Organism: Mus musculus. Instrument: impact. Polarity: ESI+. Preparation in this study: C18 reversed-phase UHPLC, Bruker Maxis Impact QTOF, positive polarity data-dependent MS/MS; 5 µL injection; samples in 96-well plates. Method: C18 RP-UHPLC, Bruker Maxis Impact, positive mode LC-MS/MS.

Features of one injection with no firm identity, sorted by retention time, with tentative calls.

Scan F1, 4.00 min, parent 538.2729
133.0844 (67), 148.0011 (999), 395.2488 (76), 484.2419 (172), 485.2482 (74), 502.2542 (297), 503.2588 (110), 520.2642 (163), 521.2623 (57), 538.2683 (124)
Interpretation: Ion C26H45NNaO7S+, likely [M+Na]+ of C26H45NO7S; structure open. This scan alone may not settle the call. Confidence 0.90.
Candidates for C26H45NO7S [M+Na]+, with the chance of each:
  taurohyocholic acid, CC(CCC(=O)NCCS(=O)(=O)O)C1CCC2C3C(O)C(O)C4CC(O)CCC4(C)C3CCC12C, p=0.30
  CC(CCC(=O)NCCS(=O)(=O)O)C1CCC2C3C(O)CC4CC(O)CCC4(C)C3C(O)CC12C, p=0.03
  CC(CCC(=O)NCCS(=O)(=O)O)C1CCC2C3CC(O)C4CC(O)CCC4(C)C3CC(O)C12C, p=0.03
  not listed, p=0.64
Annotated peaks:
  520.2642 = C26H43NNaO6S+ loss of H2O

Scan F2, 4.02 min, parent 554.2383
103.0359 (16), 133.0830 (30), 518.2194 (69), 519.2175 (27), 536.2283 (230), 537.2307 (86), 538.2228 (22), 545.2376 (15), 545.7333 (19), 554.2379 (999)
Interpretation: Precursor loses H2O to 536.2283, 2 H2O to 518.2194.

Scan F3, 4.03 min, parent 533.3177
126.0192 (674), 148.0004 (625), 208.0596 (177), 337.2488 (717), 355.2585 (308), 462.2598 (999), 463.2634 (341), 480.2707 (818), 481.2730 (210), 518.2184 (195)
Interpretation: [M+NH4]+ of C26H45NO7S; a weak lead is taurohyocholic acid, CC(CCC(=O)NCCS(=O)(=O)O)C1CCC2C3C(O)C(O)C4CC(O)CCC4(C)C3CCC12C or something close to it. This scan alone may not settle the call. Confidence 0.52.
Candidates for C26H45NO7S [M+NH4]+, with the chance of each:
  taurohyocholic acid, CC(CCC(=O)NCCS(=O)(=O)O)C1CCC2C3C(O)C(O)C4CC(O)CCC4(C)C3CCC12C, p=0.32
  CC(CCC(=O)NCCS(=O)(=O)O)C1CCC2C3(O)CCC4CC(O)CCC4(C)C3CC(O)C12C, p=0.08
  CC(CCC(=O)NCCS(=O)(=O)O)C1CCC2C3C(O)CC4CC(O)CCC4(C)C3(O)CCC12C, p=0.03
  not listed, p=0.57
Annotated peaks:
  126.0192 = C5H4NO3+
  208.0596 = C10H10NO4+
  480.2707 = C26H42NO5S+ loss of 2 H2O + NH3
